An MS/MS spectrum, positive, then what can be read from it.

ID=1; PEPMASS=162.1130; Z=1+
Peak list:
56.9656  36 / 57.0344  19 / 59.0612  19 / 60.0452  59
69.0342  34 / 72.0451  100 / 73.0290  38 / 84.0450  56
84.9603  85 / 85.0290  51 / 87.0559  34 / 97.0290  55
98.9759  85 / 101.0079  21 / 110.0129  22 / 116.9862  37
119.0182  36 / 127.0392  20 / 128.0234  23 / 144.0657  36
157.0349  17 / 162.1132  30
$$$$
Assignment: Ion formula C7H16NO3+; adduct and structure open. A better scan would help confirm this. Much of the strong signal is not assigned to this ion. RT 0.2 min.

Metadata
Source given for the study: chemicals
Instrument: Q Exactive Plus
Time: 45 min
Setting: Glass surface
Material: carnitine
Dose: 0.1 uM
Data set: Swabbing Project Massive Documents data
